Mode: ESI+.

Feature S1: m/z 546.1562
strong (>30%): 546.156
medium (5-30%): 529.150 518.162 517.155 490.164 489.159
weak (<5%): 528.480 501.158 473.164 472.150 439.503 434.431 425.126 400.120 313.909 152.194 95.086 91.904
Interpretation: Mass differences fit CO to 518.162. Small ions: 95.086 C7H11+. Formula candidates: C33H24NO7+ 0.14. Eluted at 492 s.

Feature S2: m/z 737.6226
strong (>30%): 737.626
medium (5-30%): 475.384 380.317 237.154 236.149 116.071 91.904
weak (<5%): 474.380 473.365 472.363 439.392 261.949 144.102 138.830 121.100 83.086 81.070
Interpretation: Small ions: 116.071 C5H10NO2+, 83.086 C6H11+, 81.070 C6H9+. Eluted at 501 s.

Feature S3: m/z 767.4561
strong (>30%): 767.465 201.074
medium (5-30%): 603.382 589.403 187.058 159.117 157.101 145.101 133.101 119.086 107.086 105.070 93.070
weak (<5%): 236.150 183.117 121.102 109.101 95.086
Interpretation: Tentative composition C46H64NaO8+. Confidence 0.51. Eluted at 449 s.
Peaks: 603.382: C40H52NaO3+; 201.074: C7H14NaO5+; 187.058: C6H12NaO5+; 183.117: C14H15+; 159.117: C12H15+; 157.101: C12H13+; 145.101: C11H13+; 133.101: C10H13+; 121.102: C9H13+; 119.086: C9H11+; 109.101: C8H13+; 107.086: C8H11+; 105.070: C8H9+; 95.086: C7H11+; 93.070: C7H9+

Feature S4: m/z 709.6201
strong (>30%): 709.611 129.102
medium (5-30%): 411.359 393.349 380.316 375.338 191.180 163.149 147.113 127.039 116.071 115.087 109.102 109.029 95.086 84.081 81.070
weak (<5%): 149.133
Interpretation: Small ions: 163.149 C12H19+, 149.133 C11H17+, 116.071 C5H10NO2+, 115.087 C5H11N2O+, 109.102 C8H13+, 95.086 C7H11+, 84.081 C5H10N+, 81.070 C6H9+. Commonly read as 84.081 (lysine or pipecolate immonium), though other structures fit. Eluted at 470 s.

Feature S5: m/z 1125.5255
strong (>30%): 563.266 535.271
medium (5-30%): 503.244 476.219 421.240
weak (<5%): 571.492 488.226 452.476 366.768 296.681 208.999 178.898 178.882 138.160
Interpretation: Tentative composition C68H69N8O8+. This ion alone may not settle the call. Much of the strong signal is not assigned to this ion. Eluted at 539 s.

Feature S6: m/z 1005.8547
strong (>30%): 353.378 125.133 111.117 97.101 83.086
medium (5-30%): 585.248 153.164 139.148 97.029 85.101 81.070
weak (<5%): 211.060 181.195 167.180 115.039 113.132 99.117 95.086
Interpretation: C58H117O12+; most likely C29H58O6 as [2M+H]+. No structure assigned. This ion alone may not settle the call. Confidence 0.85. Eluted at 537 s.
Peaks: 353.378: C24H49O+; 167.180: C12H23+; 153.164: C11H21+; 139.148: C10H19+; 125.133: C9H17+; 111.117: C8H15+; 97.101: C7H13+; 97.029: C5H5O2+; 85.101: C6H13+; 83.086: C6H11+; 81.070: C6H9+

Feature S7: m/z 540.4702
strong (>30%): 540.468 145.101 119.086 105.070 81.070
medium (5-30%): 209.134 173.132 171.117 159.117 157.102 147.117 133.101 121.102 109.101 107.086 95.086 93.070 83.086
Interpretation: Small ions: 173.132 C13H17+, 171.117 C13H15+, 159.117 C12H15+, 157.102 C12H13+, 147.117 C11H15+, 145.101 C11H13+, 133.101 C10H13+, 121.102 C9H13+, 119.086 C9H11+, 109.101 C8H13+, 107.086 C8H11+, 105.070 C8H9+, 95.086 C7H11+, 93.070 C7H9+, 83.086 C6H11+, 81.070 C6H9+. Eluted at 498 s.

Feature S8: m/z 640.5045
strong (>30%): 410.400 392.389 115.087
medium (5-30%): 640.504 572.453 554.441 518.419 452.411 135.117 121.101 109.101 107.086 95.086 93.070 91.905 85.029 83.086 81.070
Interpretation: Tentative composition C39H66N3O4+. Confidence 0.51. Eluted at 451 s.
Peaks: 640.504: C39H66N3O4+ precursor; 572.453: C35H60N2O4+•; 518.419: C32H56NO4+; 452.411: C28H54NO3+; 410.400: C26H52NO2+; 392.389: C26H50NO+; 135.117: C10H15+; 121.101: C9H13+; 115.087: C5H11N2O+; 109.101: C8H13+; 107.086: C8H11+; 95.086: C7H11+; 93.070: C7H9+; 85.029: C4H5O2+; 83.086: C6H11+; 81.070: C6H9+

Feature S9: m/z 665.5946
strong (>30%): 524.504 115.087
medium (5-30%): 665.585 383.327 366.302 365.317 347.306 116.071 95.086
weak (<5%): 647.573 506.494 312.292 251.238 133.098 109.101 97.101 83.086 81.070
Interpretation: Small ions: 116.071 C5H10NO2+, 115.087 C5H11N2O+, 95.086 C7H11+. Formula candidates: C44H77N2O2+ 0.10. Eluted at 484 s.

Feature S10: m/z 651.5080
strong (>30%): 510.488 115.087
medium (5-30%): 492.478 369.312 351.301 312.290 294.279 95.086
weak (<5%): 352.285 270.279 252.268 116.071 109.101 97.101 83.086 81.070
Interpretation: Tentative composition C34H72N2O7P+. Confidence 0.64. Eluted at 444 s.
Peaks: 510.488: C32H64NO3+; 492.478: C32H62NO2+; 369.312: C21H41N2O3+; 312.290: C19H38NO2+; 294.279: C19H36NO+; 252.268: C17H34N+; 116.071: C5H10NO2+; 115.087: C5H11N2O+; 95.086: C7H11+

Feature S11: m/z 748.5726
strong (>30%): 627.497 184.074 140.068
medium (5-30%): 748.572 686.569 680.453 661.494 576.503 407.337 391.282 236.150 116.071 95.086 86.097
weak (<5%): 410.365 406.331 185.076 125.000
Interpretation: Small ions: 116.071 C5H10NO2+, 95.086 C7H11+, 86.097 C5H12N+. Eluted at 530 s.

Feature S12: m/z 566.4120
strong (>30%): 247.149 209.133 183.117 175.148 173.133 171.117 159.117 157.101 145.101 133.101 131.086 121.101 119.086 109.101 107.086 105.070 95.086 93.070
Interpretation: Small ions: 173.133 C13H17+, 171.117 C13H15+, 159.117 C12H15+, 157.101 C12H13+, 145.101 C11H13+, 133.101 C10H13+, 131.086 C10H11+, 121.101 C9H13+, 119.086 C9H11+, 109.101 C8H13+, 107.086 C8H11+, 105.070 C8H9+, 95.086 C7H11+, 93.070 C7H9+. Eluted at 527 s.

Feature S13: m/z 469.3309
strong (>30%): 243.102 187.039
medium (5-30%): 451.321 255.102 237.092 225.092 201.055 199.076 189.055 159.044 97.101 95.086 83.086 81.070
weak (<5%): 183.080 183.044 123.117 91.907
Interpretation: Tentative composition C30H45O4+. Confidence 0.84. Eluted at 511 s.
Peaks: 451.321: C30H43O3+ (loss of H2O); 255.102: C16H15O3+; 243.102: C15H15O3+; 237.092: C16H13O2+; 225.092: C15H13O2+; 201.055: C12H9O3+; 199.076: C13H11O2+; 189.055: C11H9O3+; 187.039: C11H7O3+; 183.080: C13H11O+; 183.044: C12H7O2+; 159.044: C10H7O2+; 123.117: C9H15+; 97.101: C7H13+; 95.086: C7H11+; 83.086: C6H11+; 81.070: C6H9+

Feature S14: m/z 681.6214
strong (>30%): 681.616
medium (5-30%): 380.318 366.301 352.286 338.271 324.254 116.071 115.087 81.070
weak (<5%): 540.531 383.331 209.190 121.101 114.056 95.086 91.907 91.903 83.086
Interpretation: Small ions: 121.101 C9H13+, 116.071 C5H10NO2+, 115.087 C5H11N2O+, 114.056 C5H8NO2+, 95.086 C7H11+, 83.086 C6H11+, 81.070 C6H9+. Eluted at 526 s.

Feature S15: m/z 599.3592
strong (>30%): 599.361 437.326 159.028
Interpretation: Formula candidates: C35H51O8+ 0.35. Eluted at 480 s.

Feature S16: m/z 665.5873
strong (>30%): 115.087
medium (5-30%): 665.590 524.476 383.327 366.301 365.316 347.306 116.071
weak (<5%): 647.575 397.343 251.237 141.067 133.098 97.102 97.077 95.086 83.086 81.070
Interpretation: Tentative composition C40H77N2O5+. A better scan would help confirm this. Confidence 0.74. Eluted at 508 s.
Peaks: 665.590: C40H77N2O5+ precursor; 647.575: C40H75N2O4+ (loss of H2O); 397.343: C23H45N2O3+; 383.327: C22H43N2O3+; 366.301: C22H40NO3+; 365.316: C22H41N2O2+; 347.306: C22H39N2O+; 251.237: C17H31O+; 116.071: C5H10NO2+; 115.087: C5H11N2O+; 83.086: C6H11+
Ranked candidates for C40H76N2O5 [M+H]+: CCCCCCCCC=CCCCCCCCC(=O)OC(CCCCCCCCCCCCCC)CC(=O)NC(CCCN)C(=O)O (in silico) 0.11; CCCCCCCCC=CCCCCCCCC(=O)OC(CCCCCCCC)CCCCCCCC(=O)NC(CCCN)C(=O)O 0.05; other 0.84

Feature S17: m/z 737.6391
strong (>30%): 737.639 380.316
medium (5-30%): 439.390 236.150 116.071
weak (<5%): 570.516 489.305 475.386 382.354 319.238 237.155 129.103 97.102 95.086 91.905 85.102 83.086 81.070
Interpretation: Small ions: 129.103 C6H13N2O+, 116.071 C5H10NO2+, 97.102 C7H13+, 95.086 C7H11+, 85.102 C6H13+, 83.086 C6H11+, 81.070 C6H9+. Eluted at 477 s.

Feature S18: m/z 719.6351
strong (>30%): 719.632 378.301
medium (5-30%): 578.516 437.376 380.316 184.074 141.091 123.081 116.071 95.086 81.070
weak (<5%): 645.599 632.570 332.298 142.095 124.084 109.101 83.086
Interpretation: Small ions: 116.071 C5H10NO2+, 109.101 C8H13+, 95.086 C7H11+, 83.086 C6H11+, 81.070 C6H9+. Eluted at 522 s.

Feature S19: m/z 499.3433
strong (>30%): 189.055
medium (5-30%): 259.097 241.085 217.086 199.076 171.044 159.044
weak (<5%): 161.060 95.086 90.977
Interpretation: Tentative composition C31H47O5+. Confidence 0.65. Eluted at 520 s.
Peaks: 259.097: C15H15O4+; 241.085: C15H13O3+; 217.086: C13H13O3+; 199.076: C13H11O2+; 189.055: C11H9O3+; 171.044: C11H7O2+; 159.044: C10H7O2+

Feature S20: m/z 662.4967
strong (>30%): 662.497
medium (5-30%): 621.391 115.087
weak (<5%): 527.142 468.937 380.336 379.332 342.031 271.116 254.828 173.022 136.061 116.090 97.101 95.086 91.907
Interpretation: Small ions: 115.087 C5H11N2O+, 97.101 C7H13+, 95.086 C7H11+. Eluted at 456 s.

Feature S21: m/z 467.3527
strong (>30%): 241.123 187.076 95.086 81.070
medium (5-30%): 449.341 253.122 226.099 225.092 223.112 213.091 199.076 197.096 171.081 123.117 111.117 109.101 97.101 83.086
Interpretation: C31H47O3+; most likely C31H46O3 as [M+H]+. No structure assigned. Confidence 0.74. Eluted at 553 s.
Peaks: 449.341: C31H45O2+ (loss of H2O); 253.122: C17H17O2+; 241.123: C16H17O2+; 226.099: C15H14O2+•; 225.092: C15H13O2+; 223.112: C16H15O+; 213.091: C14H13O2+; 199.076: C13H11O2+; 197.096: C14H13O+; 187.076: C12H11O2+; 171.081: C12H11O+; 123.117: C9H15+; 111.117: C8H15+; 109.101: C8H13+; 97.101: C7H13+; 95.086: C7H11+; 83.086: C6H11+; 81.070: C6H9+
Ranked candidates for C31H46O3 [M+H]+: Phytonadione epoxide, (E,2S,3R)-, CC(=CCC12OC1(C)C(=O)c1ccccc1C2=O)CCCC(C)CCCC(C)CCCC(C)C 0.18; omega-hydroxyphylloquinone, CC(=CCC1=C(C)C(=O)c2ccccc2C1=O)CCCC(C)CCCC(C)CCCC(C)CO 0.09; CC(=CCC1=C(C)C(=O)c2ccccc2C1=O)CC(O)CC(C)CCCC(C)CCCC(C)C 0.06; other 0.67

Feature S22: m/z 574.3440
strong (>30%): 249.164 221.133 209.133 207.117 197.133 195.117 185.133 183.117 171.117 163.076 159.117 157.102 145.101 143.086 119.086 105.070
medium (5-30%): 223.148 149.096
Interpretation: Small ions: 171.117 C13H15+, 159.117 C12H15+, 157.102 C12H13+, 145.101 C11H13+, 143.086 C11H11+, 119.086 C9H11+, 105.070 C8H9+. Formula candidates: C25H52NO13+ 0.10. Eluted at 493 s.

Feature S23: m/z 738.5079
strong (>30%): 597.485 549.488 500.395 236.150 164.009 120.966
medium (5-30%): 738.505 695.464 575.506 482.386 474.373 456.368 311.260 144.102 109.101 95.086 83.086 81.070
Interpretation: Likely the lipid PE 34:2 (C39H74NO8P, [M+Na]+). This ion alone may not settle the call. Confidence 0.75. Eluted at 520 s.
Peaks: 738.505: C39H74NNaO8P+ precursor; 695.464: C37H69NaO8P+ (loss of C2H5N); 597.485: C37H66NaO4+; 482.386: C28H52NO5+; 474.373: C26H53NO4P+; 311.260: C19H35O3+; 236.150: C10H22NO5+; 164.009: C2H8NNaO4P+; 144.102: C7H14NO2+; 109.101: C8H13+; 95.086: C7H11+; 83.086: C6H11+; 81.070: C6H9+

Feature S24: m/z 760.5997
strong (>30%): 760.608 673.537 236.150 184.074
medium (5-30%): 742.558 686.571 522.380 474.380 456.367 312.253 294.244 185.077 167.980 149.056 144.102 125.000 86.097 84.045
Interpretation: Small ions: 86.097 C5H12N+, 84.045 C4H6NO+. Eluted at 516 s.

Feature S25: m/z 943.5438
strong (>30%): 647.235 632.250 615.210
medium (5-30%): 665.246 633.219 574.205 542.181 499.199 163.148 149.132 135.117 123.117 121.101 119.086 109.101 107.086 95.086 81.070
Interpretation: Small ions: 163.148 C12H19+, 149.132 C11H17+, 135.117 C10H15+, 123.117 C9H15+, 121.101 C9H13+, 119.086 C9H11+, 109.101 C8H13+, 107.086 C8H11+, 95.086 C7H11+, 81.070 C6H9+. Eluted at 543 s.

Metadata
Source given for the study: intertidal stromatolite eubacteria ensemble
Instrument: Q Exactive
Study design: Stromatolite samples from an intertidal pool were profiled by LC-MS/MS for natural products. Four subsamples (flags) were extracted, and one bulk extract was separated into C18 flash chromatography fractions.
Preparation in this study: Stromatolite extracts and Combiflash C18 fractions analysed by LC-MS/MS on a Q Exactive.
Setting: intertidal pool
Material: stromatolite
Flag: 3
Title: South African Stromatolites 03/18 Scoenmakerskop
